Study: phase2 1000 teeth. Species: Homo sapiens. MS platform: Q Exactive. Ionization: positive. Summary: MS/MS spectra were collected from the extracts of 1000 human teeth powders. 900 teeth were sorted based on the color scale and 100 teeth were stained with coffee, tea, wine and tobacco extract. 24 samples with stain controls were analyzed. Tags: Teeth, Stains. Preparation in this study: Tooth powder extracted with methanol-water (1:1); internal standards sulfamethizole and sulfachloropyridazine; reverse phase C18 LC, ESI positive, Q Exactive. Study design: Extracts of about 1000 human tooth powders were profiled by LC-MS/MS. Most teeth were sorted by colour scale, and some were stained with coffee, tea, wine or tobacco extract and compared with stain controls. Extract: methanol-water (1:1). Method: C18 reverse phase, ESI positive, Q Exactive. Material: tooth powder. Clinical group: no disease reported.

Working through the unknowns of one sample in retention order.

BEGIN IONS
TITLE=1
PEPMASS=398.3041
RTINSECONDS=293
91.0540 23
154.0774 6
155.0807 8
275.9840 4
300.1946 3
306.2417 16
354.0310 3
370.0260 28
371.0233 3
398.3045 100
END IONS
C26H40NO2+; most likely C26H40NO2 as [M]+. No structure assigned. Class: Benzene and substituted derivatives.
Peaks: 91.0540: C7H7+; 154.0774: C12H10+•; 300.1946: C19H26NO2+ loss of C7H14; 306.2417: C19H32NO2+ loss of C7H8; 398.3045: C26H40NO2+ precursor

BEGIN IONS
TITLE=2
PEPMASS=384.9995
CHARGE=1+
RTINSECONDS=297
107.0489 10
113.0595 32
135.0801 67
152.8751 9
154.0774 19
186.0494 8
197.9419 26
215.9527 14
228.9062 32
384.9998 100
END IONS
Likely inorganic or metal-containing ion.

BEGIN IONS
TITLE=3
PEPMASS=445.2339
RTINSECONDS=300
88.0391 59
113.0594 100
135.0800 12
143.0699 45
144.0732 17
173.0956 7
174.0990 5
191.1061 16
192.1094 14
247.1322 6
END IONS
Small ions: 143.0699 C7H11O3+, 135.0800 C9H11O+, 113.0594 C6H9O2+, 88.0391 C3H6NO2+. Ranked ion formulas (unconfirmed): C24H33N2O6+ (score 0.17, explains 93%).

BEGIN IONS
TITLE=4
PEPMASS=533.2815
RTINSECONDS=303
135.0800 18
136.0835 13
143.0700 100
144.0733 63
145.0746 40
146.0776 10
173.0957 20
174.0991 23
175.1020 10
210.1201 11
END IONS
Small ions: 143.0700 C7H11O3+, 135.0800 C9H11O+.

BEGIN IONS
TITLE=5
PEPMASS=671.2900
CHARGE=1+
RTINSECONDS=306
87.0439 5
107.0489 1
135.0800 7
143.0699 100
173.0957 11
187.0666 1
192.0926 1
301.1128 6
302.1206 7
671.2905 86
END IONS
Ranked ion formulas (unconfirmed): C32H47O15+ (score 0.77, explains 96%). If right, neutral C32H46O15, [M+H]+. Assuming C32H47O15+: fragment formulas: 301.1128 C10H21O10+, 173.0957 C12H13O+, 143.0699 C7H11O3+, 135.0800 C9H11O+, 87.0439 C4H7O2+.

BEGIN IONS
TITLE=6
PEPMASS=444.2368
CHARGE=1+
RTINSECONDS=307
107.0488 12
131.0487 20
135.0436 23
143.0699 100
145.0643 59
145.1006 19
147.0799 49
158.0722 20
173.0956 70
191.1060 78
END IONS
Tentatively C=C(C)C(=O)OCC(O)COc1ccc(C(C)(C)c2ccc(OCC3CO3)cc2)cc1 or a related isomer (C25H30O6, [M+NH4]+). Class: Benzene and substituted derivatives.
Peaks: 107.0488: C7H7O+; 131.0487: C9H7O+; 135.0436: C8H7O2+; 143.0699: C7H11O3+; 145.0643: C10H9O+; 145.1006: C11H13+; 147.0799: C10H11O+; 158.0722: C11H10O+•; 173.0956: C12H13O+; 191.1060: C12H15O2+
Ranked candidates for C25H30O6 [M+NH4]+: C=C(C)C(=O)OCC(O)COc1ccc(C(C)(C)c2ccc(OCC3CO3)cc2)cc1, p=18%; something else, p=82%

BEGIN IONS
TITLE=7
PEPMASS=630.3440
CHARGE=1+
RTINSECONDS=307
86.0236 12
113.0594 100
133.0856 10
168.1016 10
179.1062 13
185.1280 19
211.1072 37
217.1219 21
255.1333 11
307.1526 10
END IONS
Small ions: 133.0856 C6H13O3+, 113.0594 C6H9O2+, 86.0236 C3H4NO2+. Ranked ion formulas (unconfirmed): C26H52N3O14+ (score 0.11, explains 97%).

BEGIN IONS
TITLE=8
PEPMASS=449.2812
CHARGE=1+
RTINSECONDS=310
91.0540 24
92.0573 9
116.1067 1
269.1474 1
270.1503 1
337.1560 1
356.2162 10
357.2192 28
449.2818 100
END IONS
Small ions: 91.0540 C7H7+. Commonly read as 91.0540 (benzyl or tropylium), though other structures fit. Ranked ion formulas (unconfirmed): C25H41N2O3S+ (score 0.13, explains 90%).

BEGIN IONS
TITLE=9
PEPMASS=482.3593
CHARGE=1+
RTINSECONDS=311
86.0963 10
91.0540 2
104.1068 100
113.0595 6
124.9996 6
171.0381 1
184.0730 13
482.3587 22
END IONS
Probably LPC O-16:0, C24H52NO6P, as [M+H]+.
Peaks: 86.0963: C5H12N+; 104.1068: C5H14NO+; 113.0595: C6H9O2+; 124.9996: C2H6O4P+; 184.0730: C5H15NO4P+; 482.3587: C24H53NO6P+ precursor

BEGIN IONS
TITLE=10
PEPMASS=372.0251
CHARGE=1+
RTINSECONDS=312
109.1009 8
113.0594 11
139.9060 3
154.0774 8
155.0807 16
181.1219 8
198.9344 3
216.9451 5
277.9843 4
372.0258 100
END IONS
Likely inorganic or metal-containing ion.

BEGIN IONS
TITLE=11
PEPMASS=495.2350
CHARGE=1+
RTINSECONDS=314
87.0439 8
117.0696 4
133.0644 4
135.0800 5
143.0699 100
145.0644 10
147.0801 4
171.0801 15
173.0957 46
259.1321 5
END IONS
Tentatively C=C(C)C(=O)OCC(O)COc1ccc(C(C)(C)c2ccc(OCC(O)COC(=O)C(=C)C)cc2)cc1 (C29H36O8, [M+H-H2O]+). Class: Benzene and substituted derivatives.
Peaks: 87.0439: C4H7O2+; 135.0800: C9H11O+; 143.0699: C7H11O3+; 145.0644: C10H9O+; 171.0801: C12H11O+; 173.0957: C12H13O+; 259.1321: C16H19O3+
Ranked candidates: C=C(C)C(=O)OCC(O)COc1ccc(C(C)(C)c2ccc(OCC(O)COC(=O)C(=C)C)cc2)cc1 as [M+H-H2O]+, p=64%; C=C(C)C(=O)OCC(O)COc1ccccc1C(CC)c1ccccc1OCC(O)COC(=O)C(=C)C as [M+H-H2O]+, p=5%; C=C(C)C(=O)OCC(O)COc1ccc(C(C)(C)c2ccccc2OCC(O)COC(=O)C(=C)C)cc1 as [M+H-H2O]+, p=4%; C=C(C)C(=O)OCC=COc1ccc(C(C)(C)c2ccc(OCC(O)COC(=O)C(=C)C)cc2)cc1 as [M+H]+ (in silico), p=3%; C=C(C)C(=O)OCC(O)COc1ccc(C(CC)c2ccc(OCC(O)COC(=O)C(=C)C)cc2)cc1 as [M+H-H2O]+, p=3%; something else, p=21%

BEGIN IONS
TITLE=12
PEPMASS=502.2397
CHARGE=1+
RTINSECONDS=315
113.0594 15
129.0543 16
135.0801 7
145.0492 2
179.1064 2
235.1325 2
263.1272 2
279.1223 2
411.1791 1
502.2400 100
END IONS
Ion formula probably C25H37NNaO8+. Another ion of the same compound would help confirm this.
Peaks: 113.0594: C6H9O2+; 129.0543: C6H9O3+; 135.0801: C9H11O+; 145.0492: C6H9O4+; 179.1064: C11H15O2+; 235.1325: C14H19O3+; 263.1272: C15H19O4+; 279.1223: C15H19O5+; 411.1791: C24H27O6+ loss of CH10NNaO2; 502.2400: C25H37NNaO8+ precursor

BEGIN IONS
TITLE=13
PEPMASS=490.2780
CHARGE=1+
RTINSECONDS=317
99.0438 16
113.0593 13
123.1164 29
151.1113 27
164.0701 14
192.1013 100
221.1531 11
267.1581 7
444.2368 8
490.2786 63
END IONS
Ion formula probably C27H40NO7+.
Peaks: 99.0438: C5H7O2+; 113.0593: C6H9O2+; 123.1164: C9H15+; 151.1113: C10H15O+; 164.0701: C9H10NO2+; 192.1013: C11H14NO2+; 221.1531: C14H21O2+; 267.1581: C15H23O4+; 444.2368: C25H34NO6+ loss of C2H6O; 490.2786: C27H40NO7+ precursor

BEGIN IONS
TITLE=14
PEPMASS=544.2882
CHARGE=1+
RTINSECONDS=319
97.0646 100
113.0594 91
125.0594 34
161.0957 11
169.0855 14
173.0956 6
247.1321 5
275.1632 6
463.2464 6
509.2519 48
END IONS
C30H42NO8+; most likely C30H38O8 as [M+NH4]+. No structure assigned. Class: Benzene and substituted derivatives. This scan alone may not settle the call.
Peaks: 97.0646: C6H9O+; 113.0594: C6H9O2+; 125.0594: C7H9O2+; 161.0957: C11H13O+; 169.0855: C9H13O3+; 173.0956: C12H13O+; 247.1321: C15H19O3+; 275.1632: C17H23O3+; 463.2464: C29H35O5+ loss of CH7NO3; 509.2519: C30H37O7+ loss of H2O + NH3
Ranked candidates for C30H38O8 [M+NH4]+: C=C(C)C(=O)OCC(O)COc1ccc(C(C)(C)c2ccc(OCC(COC(=O)C(=C)C)OC)cc2)cc1 (in silico), p=7%; C=C(C)C(=O)OCC(O)COc1ccc(C(C)(C)c2ccc(OCC(COC)OC(=O)C(=C)C)cc2)cc1 (in silico), p=4%; C=C(C)C(=O)OCC(O)COc1ccc(C(C)(C)c2ccc(OCC(O)COC(=O)C(=C)C)cc2C)cc1, p=4%; something else, p=85%

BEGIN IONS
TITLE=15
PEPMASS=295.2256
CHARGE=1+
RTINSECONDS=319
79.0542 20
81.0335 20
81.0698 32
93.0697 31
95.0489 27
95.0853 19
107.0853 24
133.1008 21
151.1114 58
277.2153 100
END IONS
Tentatively the lipid FA 18:3;O (C18H30O3, [M+H]+).
Peaks: 79.0542: C6H7+; 81.0335: C5H5O+; 81.0698: C6H9+; 93.0697: C7H9+; 95.0489: C6H7O+; 95.0853: C7H11+; 107.0853: C8H11+ loss of C10H20O3; 133.1008: C10H13+ loss of C8H18O3; 151.1114: C10H15O+ loss of C8H16O2; 277.2153: C18H29O2+ loss of H2O

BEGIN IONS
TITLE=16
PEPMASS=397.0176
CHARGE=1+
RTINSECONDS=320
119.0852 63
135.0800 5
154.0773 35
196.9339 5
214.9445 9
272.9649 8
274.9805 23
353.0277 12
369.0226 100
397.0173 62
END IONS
Losses from the precursor: CO to 369.0226, CO2 to 353.0277. Small ions: 119.0852 C9H11+. Ranked ion formulas (unconfirmed): C19H14BrN2O3+ (score 0.09, explains 93%).

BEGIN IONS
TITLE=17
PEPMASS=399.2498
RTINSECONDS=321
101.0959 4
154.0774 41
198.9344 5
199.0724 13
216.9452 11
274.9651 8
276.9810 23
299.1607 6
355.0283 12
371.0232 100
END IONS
Ion formula probably C18H40O7P+. Some main peaks are unassigned, so the spectrum may be mixed.

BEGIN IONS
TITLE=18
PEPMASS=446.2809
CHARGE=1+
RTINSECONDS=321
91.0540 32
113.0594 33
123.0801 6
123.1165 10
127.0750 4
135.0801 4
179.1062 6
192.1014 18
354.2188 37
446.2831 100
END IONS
Ion formula probably C27H41ClNO2+. Class: Benzene and substituted derivatives.
Peaks: 91.0540: C7H7+; 113.0594: C6H9O2+; 123.0801: C8H11O+; 123.1165: C9H15+; 127.0750: C7H11O2+; 135.0801: C9H11O+; 179.1062: C11H15O2+; 192.1014: C11H14NO2+; 354.2188: C20H33ClNO2+ loss of C7H8; 446.2831: C27H41ClNO2+ precursor
Ranked candidates for C27H41ClNO2 [M]+: Strepthonium A, CC(C)(C)CC(C)(C)c1ccc(OCCOCC[N+](C)(C)Cc2ccccc2)c(Cl)c1, p=47%; something else, p=53%

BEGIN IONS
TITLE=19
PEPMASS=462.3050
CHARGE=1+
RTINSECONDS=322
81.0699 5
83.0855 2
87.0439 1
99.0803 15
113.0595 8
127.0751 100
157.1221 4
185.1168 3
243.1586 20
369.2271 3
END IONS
Ion formula probably C23H44NO8+.
Peaks: 81.0699: C6H9+; 99.0803: C6H11O+; 113.0595: C6H9O2+; 127.0751: C7H11O2+; 157.1221: C9H17O2+; 243.1586: C13H23O4+

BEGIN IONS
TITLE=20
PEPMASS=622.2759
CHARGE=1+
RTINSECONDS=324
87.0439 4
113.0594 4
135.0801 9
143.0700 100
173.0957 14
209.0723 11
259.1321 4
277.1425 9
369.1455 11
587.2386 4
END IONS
C32H45ClNO9+; most likely C32H41ClO9 as [M+NH4]+. No structure assigned.
Peaks: 87.0439: C4H7O2+; 135.0801: C9H11O+; 143.0700: C7H11O3+; 173.0957: C12H13O+; 209.0723: C12H14ClO+; 259.1321: C16H19O3+; 277.1425: C16H21O4+; 369.1455: C19H26ClO5+
Ranked candidates for C32H41ClO9 [M+NH4]+: C=C(C)C(=O)OCC(O)COc1ccc(C(C)(C)c2ccc(OCC(CCl)OCC(O)COC(=O)C(=C)C)cc2)cc1 (in silico), p=12%; something else, p=88%

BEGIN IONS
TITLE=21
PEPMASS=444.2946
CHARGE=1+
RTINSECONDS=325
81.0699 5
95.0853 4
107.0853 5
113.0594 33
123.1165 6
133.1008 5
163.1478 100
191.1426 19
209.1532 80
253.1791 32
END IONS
Ion formula probably C23H42NO7+.
Peaks: 81.0699: C6H9+; 95.0853: C7H11+; 107.0853: C8H11+; 113.0594: C6H9O2+; 123.1165: C9H15+; 133.1008: C10H13+; 163.1478: C12H19+; 191.1426: C13H19O+; 209.1532: C13H21O2+; 253.1791: C15H25O3+ loss of C8H17NO4

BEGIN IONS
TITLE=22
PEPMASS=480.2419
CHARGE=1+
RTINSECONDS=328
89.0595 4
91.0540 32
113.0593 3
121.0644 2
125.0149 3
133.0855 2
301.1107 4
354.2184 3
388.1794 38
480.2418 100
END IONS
Small ions: 133.0855 C6H13O3+, 121.0644 C8H9O+, 113.0593 C6H9O2+, 91.0540 C7H7+, 89.0595 C4H9O2+. Commonly read as 91.0540 (benzyl or tropylium), though other structures fit.

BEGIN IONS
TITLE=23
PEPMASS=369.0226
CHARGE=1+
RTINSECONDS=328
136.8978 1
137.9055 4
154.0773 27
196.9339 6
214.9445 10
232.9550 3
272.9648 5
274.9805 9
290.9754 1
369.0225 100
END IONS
Likely inorganic or metal-containing ion.

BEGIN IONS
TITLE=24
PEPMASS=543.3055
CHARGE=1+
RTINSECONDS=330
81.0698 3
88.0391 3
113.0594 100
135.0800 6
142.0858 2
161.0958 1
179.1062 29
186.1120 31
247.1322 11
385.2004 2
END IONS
Ion formula probably C30H43N2O7+. Another ion of the same compound would help confirm this.
Peaks: 113.0594: C6H9O2+; 135.0800: C9H11O+; 179.1062: C11H15O2+; 186.1120: C9H16NO3+; 247.1322: C15H19O3+

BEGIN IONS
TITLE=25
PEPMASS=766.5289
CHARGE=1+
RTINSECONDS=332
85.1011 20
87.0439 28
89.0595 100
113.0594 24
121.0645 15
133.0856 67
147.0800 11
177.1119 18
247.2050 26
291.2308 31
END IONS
Tentatively CCCCCCCCCc1ccc(OCCOCCOCCOCCOCCOCCOCCOCCOCCOCCOCCOCCO)cc1 or a related isomer (C39H72O13, [M+NH4]+).
Peaks: 85.1011: C6H13+; 87.0439: C4H7O2+; 89.0595: C4H9O2+; 113.0594: C6H9O2+; 121.0645: C8H9O+; 133.0856: C6H13O3+; 147.0800: C10H11O+; 177.1119: C8H17O4+; 247.2050: C17H27O+; 291.2308: C19H31O2+
Ranked candidates for C39H72O13 [M+NH4]+: CCCCCCCCCc1ccc(OCCOCCOCCOCCOCCOCCOCCOCCOCCOCCOCCOCCO)cc1, p=33%; CCCCCCC(C)(C)c1ccc(OCCOCCOCCOCCOCCOCCOCCOCCOCCOCCOCCOCCO)cc1, p=4%; something else, p=63%

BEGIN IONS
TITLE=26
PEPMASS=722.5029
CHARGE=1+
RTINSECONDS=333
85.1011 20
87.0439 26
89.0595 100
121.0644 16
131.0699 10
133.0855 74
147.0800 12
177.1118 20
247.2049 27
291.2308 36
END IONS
Tentatively CCCCCCCCCc1ccc(OCCOCCOCCOCCOCCOCCOCCOCCOCCOCCOCCO)cc1 or a related isomer (C37H68O12, [M+NH4]+). Class: Phenol ethers.
Peaks: 85.1011: C6H13+; 87.0439: C4H7O2+; 89.0595: C4H9O2+; 121.0644: C8H9O+; 131.0699: C6H11O3+; 133.0855: C6H13O3+; 147.0800: C10H11O+; 177.1118: C8H17O4+; 247.2049: C17H27O+; 291.2308: C19H31O2+
Ranked candidates for C37H68O12 [M+NH4]+: CCCCCCCCCc1ccc(OCCOCCOCCOCCOCCOCCOCCOCCOCCOCCOCCO)cc1, p=34%; CCCCCCC(C)(C)c1ccc(OCCOCCOCCOCCOCCOCCOCCOCCOCCOCCOCCO)cc1, p=9%; CCC(C)CCC(CC)c1ccc(OCCOCCOCCOCCOCCOCCOCCOCCOCCOCCOCCO)cc1, p=4%; something else, p=53%

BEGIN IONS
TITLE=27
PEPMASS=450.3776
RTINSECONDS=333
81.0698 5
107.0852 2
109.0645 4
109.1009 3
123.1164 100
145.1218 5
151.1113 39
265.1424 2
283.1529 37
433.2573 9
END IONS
Ion formula probably C24H52NO6+.
Peaks: 81.0698: C6H9+; 109.0645: C7H9O+; 123.1164: C9H15+; 145.1218: C8H17O2+; 151.1113: C10H15O+

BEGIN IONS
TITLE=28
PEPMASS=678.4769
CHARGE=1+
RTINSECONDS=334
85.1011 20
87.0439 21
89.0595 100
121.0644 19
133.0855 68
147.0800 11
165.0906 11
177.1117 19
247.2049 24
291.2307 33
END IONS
Tentatively CCCCCCCCCc1ccc(OCCOCCOCCOCCOCCOCCOCCOCCOCCOCCO)cc1 or a related isomer (C35H64O11, [M+NH4]+). Class: Phenol ethers.
Peaks: 85.1011: C6H13+; 87.0439: C4H7O2+; 89.0595: C4H9O2+; 121.0644: C8H9O+; 133.0855: C6H13O3+; 147.0800: C10H11O+; 165.0906: C10H13O2+; 177.1117: C8H17O4+; 247.2049: C17H27O+; 291.2307: C19H31O2+
Ranked candidates for C35H64O11 [M+NH4]+: CCCCCCCCCc1ccc(OCCOCCOCCOCCOCCOCCOCCOCCOCCOCCO)cc1, p=18%; CCCCCCC(C)(C)c1ccc(OCCOCCOCCOCCOCCOCCOCCOCCOCCOCCO)cc1, p=14%; CC(C)CC(C)CC(C)c1ccc(OCCOCCOCCOCCOCCOCCOCCOCCOCCOCCO)cc1, p=6%; something else, p=62%

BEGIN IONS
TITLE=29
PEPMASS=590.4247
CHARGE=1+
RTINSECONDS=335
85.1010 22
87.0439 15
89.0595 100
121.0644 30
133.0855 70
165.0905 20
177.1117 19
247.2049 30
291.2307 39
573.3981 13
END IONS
Tentatively CCCCCCCCCc1ccc(OCCOCCOCCOCCOCCOCCOCCOCCO)cc1 or a related isomer (C31H56O9, [M+NH4]+). Class: Phenol ethers.
Peaks: 85.1010: C6H13+; 87.0439: C4H7O2+; 121.0644: C8H9O+; 165.0905: C10H13O2+; 247.2049: C17H27O+; 291.2307: C19H31O2+; 573.3981: C31H57O9+ loss of NH3
Ranked candidates for C31H56O9 [M+NH4]+: CCCCCCCCCc1ccc(OCCOCCOCCOCCOCCOCCOCCOCCO)cc1, p=30%; CCCCCCC(C)(C)c1ccc(OCCOCCOCCOCCOCCOCCOCCOCCO)cc1, p=20%; something else, p=50%

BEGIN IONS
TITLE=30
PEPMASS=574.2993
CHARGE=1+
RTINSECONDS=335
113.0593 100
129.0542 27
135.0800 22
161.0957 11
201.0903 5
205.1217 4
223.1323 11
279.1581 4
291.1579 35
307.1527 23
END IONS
Tentatively C=C(C)C(=O)OCCOCCOc1ccc(C(C)(C)c2ccc(OCCOOCCOC(=O)C(=C)C)cc2)cc1 or a related isomer (C31H40O9, [M+NH4]+). Class: Benzene and substituted derivatives.
Peaks: 113.0593: C6H9O2+; 129.0542: C6H9O3+; 135.0800: C9H11O+; 161.0957: C11H13O+; 201.0903: C13H13O2+; 205.1217: C13H17O2+; 223.1323: C13H19O3+; 291.1579: C17H23O4+; 307.1527: C17H23O5+
Ranked candidates for C31H40O9 [M+NH4]+: C=C(C)C(=O)OCCOCCOc1ccc(C(C)(C)c2ccc(OCCOOCCOC(=O)C(=C)C)cc2)cc1, p=19%; C=C(C)C(=O)OCCOCCOc1ccc(C(C)(C)c2ccc(OCCOCCOC(=O)C(=C)CO)cc2)cc1 (in silico), p=3%; something else, p=78%

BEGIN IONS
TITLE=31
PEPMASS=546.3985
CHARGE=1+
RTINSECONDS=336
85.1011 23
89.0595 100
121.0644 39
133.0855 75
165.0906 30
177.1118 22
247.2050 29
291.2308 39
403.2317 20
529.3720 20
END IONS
Tentatively CCCCCCCCCc1ccc(OCCOCCOCCOCCOCCOCCOCCO)cc1 or a related isomer (C29H52O8, [M+NH4]+). Class: Benzene and substituted derivatives.
Peaks: 85.1011: C6H13+; 121.0644: C8H9O+; 165.0906: C10H13O2+; 247.2050: C17H27O+; 291.2308: C19H31O2+; 403.2317: C20H35O8+ loss of C9H21N; 529.3720: C29H53O8+ loss of NH3
Ranked candidates for C29H52O8 [M+NH4]+: CCCCCCCCCc1ccc(OCCOCCOCCOCCOCCOCCOCCO)cc1, p=22%; CCCCCCC(C)(C)c1ccc(OCCOCCOCCOCCOCCOCCOCCO)cc1, p=18%; something else, p=60%

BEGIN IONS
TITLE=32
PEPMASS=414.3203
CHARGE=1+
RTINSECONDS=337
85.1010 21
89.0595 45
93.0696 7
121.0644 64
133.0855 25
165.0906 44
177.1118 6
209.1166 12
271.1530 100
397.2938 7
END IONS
C23H44NO5+; most likely C23H40O5 as [M+NH4]+. No structure assigned.
Peaks: 85.1010: C6H13+; 93.0696: C7H9+; 121.0644: C8H9O+; 165.0906: C10H13O2+; 209.1166: C12H17O3+; 271.1530: C14H23O5+ loss of C9H21N; 397.2938: C23H41O5+ loss of NH3
Ranked candidates for C23H40O5 [M+NH4]+: CCCCCCC(C)(C)c1ccc(OCCOCCOCCOCCO)cc1, p=30%; something else, p=70%

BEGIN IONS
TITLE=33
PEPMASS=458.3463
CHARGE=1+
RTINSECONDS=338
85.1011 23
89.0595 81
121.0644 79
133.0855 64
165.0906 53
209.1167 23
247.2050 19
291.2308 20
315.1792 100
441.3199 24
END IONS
Tentatively CCCCCCCCCc1ccc(OCCOCCOCCOCCOCCO)cc1 or a related isomer (C25H44O6, [M+NH4]+). Class: Benzene and substituted derivatives.
Peaks: 85.1011: C6H13+; 121.0644: C8H9O+; 165.0906: C10H13O2+; 209.1167: C12H17O3+; 247.2050: C17H27O+; 315.1792: C16H27O6+ loss of C9H21N; 441.3199: C25H45O6+ loss of NH3
Ranked candidates for C25H44O6 [M+NH4]+: CCCCCCC(C)(C)c1ccc(OCCOCCOCCOCCOCCO)cc1, p=28%; CCCCCCCCCc1ccc(OCCOCCOCCOCCOCCO)cc1, p=14%; something else, p=58%

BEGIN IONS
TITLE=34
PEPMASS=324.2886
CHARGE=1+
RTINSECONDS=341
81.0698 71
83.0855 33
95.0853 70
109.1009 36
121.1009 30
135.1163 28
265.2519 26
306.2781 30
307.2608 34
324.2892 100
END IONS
C20H38NO2+; most likely C20H37NO2 as [M+H]+. No structure assigned.
Peaks: 81.0698: C6H9+; 83.0855: C6H11+; 95.0853: C7H11+; 109.1009: C8H13+; 121.1009: C9H13+; 135.1163: C10H15+ loss of C10H23NO2; 265.2519: C18H33O+ loss of C2H5NO; 306.2781: C20H36NO+ loss of H2O; 324.2892: C20H38NO2+ precursor
